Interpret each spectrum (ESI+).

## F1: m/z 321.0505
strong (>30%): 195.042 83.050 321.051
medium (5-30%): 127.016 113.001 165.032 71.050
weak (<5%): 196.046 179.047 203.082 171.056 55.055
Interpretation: Ranked ion formulas (unconfirmed): C10H14N2O8P+ 0.08. Retention time: 1.6 min.

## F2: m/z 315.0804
strong (>30%): 102.092 [C5H12NO+] 315.081 [C10H16N2NaO8+ (precursor)]
medium (5-30%): 103.040 [C4H7O3+] 123.117 81.071 [C6H9+] 89.061 [C4H9O2+] 182.043 [C6H9NNaO4+] 297.156 62.061 [C2H8NO+] 133.087 [C6H13O3+]
weak (<5%): 84.082 [C5H10N+] 115.040 [C5H7O3+] 257.075 104.108 128.108 80.949 95.086 91.930 59.061
Interpretation: Likely EDTA, O=C(O)CN(CCN(CC(=O)O)CC(=O)O)CC(=O)O (C10H16N2O8, [M+Na]+). Retention time: 1.6 min.
Chance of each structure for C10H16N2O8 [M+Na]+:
- EDTA, O=C(O)CN(CCN(CC(=O)O)CC(=O)O)CC(=O)O, p=83%
- not listed, p=17%

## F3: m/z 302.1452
strong (>30%): 102.092 123.066 [C4H11O4+] 105.055 [C4H9O3+] 87.045 [C4H7O2+]
medium (5-30%): 123.117 [C9H15+] 81.071 [C6H9+] 69.034 [C4H5O+] 62.061 85.029 [C4H5O2+] 241.006
weak (<5%): 84.082 302.148 [C10H24NO9+ (precursor)] 256.096 128.108 59.061 70.066 103.095 145.050 202.108 86.097 255.113 61.029
Interpretation: Ion formula C10H24NO9+; adduct and structure open. This scan alone may not settle the call. Retention time: 1.6 min.

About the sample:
Sample origin: Homo sapiens
Acquired on: Q-Exactive
Preparation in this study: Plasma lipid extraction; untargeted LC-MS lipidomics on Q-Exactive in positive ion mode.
Material: plasma
Clinical group: normal control
Method: positive mode LC-MS, Q-Exactive
Dataset: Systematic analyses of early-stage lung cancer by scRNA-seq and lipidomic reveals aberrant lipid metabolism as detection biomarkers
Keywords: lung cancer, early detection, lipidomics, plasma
